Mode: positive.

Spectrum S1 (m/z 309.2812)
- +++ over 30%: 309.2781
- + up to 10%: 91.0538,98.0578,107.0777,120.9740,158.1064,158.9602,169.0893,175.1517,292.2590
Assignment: Best ion formula, uncertain: C20H37O2+. A better scan would help confirm this. RT 9.2 min.

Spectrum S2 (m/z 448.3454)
- +++ over 30%: 177.0910 [C11H13O2+],309.2795 [C20H37O2+]
- ++ 10 to 30%: 95.0839 [C7H11+],178.0956,310.2833,365.1334,448.3428 [C27H46NO4+ precursor]
- + up to 10%: 105.0342 [C7H5O+],216.9194,311.2950 [C20H39O2+]
Assignment: C27H46NO4+; most likely C27H42O4 as [M+NH4]+. No structure assigned. A better scan would help confirm this. Estimated probability 0.74. RT 9.0 min.

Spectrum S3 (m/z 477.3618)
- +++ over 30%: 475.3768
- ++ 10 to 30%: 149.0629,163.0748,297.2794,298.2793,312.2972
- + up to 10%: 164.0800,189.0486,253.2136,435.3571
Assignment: Best ion formula, uncertain: C29H49O5+. A better scan would help confirm this. RT 9.3 min.

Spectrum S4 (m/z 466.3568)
- +++ over 30%: 149.0601 [C9H9O2+],163.0750 [C10H11O2+],269.2480 [C17H33O2+],283.2636 [C18H35O2+]
- ++ 10 to 30%: 105.0331 [C7H5O+],270.2507,284.2646
- + up to 10%: 381.3105,463.3564,464.3565
Assignment: Tentatively 2-(2-hexadecanoyloxyethoxy)ethyl benzoate, CCCCCCCCCCCCCCCC(=O)OCCOCCOC(=O)c1ccccc1 or a related isomer (C27H44O5, [M+NH4]+). Class: Benzene and substituted derivatives. Estimated probability 0.51. RT 8.8 min.
Possible structures for C27H44O5 [M+NH4]+ (probability): 0.51 2-(2-hexadecanoyloxyethoxy)ethyl benzoate, CCCCCCCCCCCCCCCC(=O)OCCOCCOC(=O)c1ccccc1; 0.49 not listed

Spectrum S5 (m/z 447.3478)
- +++ over 30%: 447.3436 [C26H48NaO4+ precursor]
- ++ 10 to 30%: 269.2456 [C17H33O2+]
- + up to 10%: 105.0323,149.0606 [C9H9O2+],163.0755 [C10H11O2+],270.2552,283.2612 [C18H35O2+],284.2615,309.2767,427.3799
Assignment: Best ion formula, uncertain: C26H48NaO4+. Another ion of the same compound would help confirm this. Estimated probability 0.60. RT 8.8 min.

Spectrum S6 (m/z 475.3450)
- +++ over 30%: 105.0343 [C7H5O+],149.0574 [C9H9O2+],163.0753 [C10H11O2+],295.2635 [C19H35O2+],296.2683
- ++ 10 to 30%: 135.1238,164.0784,297.2695,309.2778 [C20H37O2+],473.3640
Assignment: Tentatively 2-[2-[(Z)-octadec-9-enoyl]oxyethoxy]ethyl benzoate, CCCCCCCCC=CCCCCCCCC(=O)OCCOCCOC(=O)c1ccccc1 or a related isomer (C29H46O5, [M+H]+). A better scan would help confirm this. Estimated probability 0.58. RT 8.9 min.
Possible structures for C29H46O5 [M+H]+ (probability): 0.58 2-[2-[(Z)-octadec-9-enoyl]oxyethoxy]ethyl benzoate, CCCCCCCCC=CCCCCCCCC(=O)OCCOCCOC(=O)c1ccccc1; 0.42 not listed

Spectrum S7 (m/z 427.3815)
- +++ over 30%: 309.2776 [C20H37O2+],310.2823
- ++ 10 to 30%: 425.2851
- + up to 10%: 109.1011 [C8H13+],163.1283,168.9394,265.2461,269.8783,271.2389,311.2819
Assignment: C26H51O4+; most likely C26H50O4 as [M+H]+. No structure assigned. A better scan would help confirm this. Estimated probability 0.90. RT 9.2 min.
Possible structures for C26H50O4 [M+H]+ (probability): 0.44 2-(2-butoxyethoxy)ethyl (Z)-octadec-9-enoate, CCCCCCCCC=CCCCCCCCC(=O)OCCOCCOCCCC; 0.56 not listed

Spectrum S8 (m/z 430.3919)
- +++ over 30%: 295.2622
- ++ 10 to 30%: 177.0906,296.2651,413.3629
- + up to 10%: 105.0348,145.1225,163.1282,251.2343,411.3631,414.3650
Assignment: Best ion formula, uncertain: C25H52NO4+. Much of the strong signal is not assigned to this ion. RT 8.9 min.

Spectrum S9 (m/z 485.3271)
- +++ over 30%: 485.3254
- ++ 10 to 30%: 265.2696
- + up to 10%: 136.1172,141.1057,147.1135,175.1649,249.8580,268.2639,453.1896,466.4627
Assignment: Best ion formula, uncertain: C28H46NaO5+. Another ion of the same compound would help confirm this. RT 9.0 min.

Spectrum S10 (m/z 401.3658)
- +++ over 30%: 283.2631 [C18H35O2+]
- ++ 10 to 30%: 284.2623,399.3094,401.3636 [C24H49O4+ precursor]
- + up to 10%: 163.1313 [C8H19O3+],199.0763,222.7894,269.2519,352.6686,353.6740
Assignment: Best ion formula, uncertain: C24H49O4+. A better scan would help confirm this. Estimated probability 0.84. RT 9.1 min.

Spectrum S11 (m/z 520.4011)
- +++ over 30%: 163.0767,323.2921 [C21H39O2+]
- ++ 10 to 30%: 105.0341 [C7H5O+],149.0594 [C9H9O2+],164.0788,324.2970,337.3130
- + up to 10%: 233.1160 [C14H17O3+],338.3119,504.4802
Assignment: C31H54NO5+; most likely C31H50O5 as [M+NH4]+. No structure assigned. Estimated probability 0.70. RT 9.4 min.

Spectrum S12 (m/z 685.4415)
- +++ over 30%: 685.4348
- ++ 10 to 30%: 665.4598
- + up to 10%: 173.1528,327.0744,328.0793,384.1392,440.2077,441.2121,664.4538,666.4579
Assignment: Best ion formula, uncertain: C42H63NaO4P+. Another ion of the same compound would help confirm this. RT 9.0 min.

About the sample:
Species: Homo sapiens
Mass spectrometer: maXis
Material: skin swab
Title: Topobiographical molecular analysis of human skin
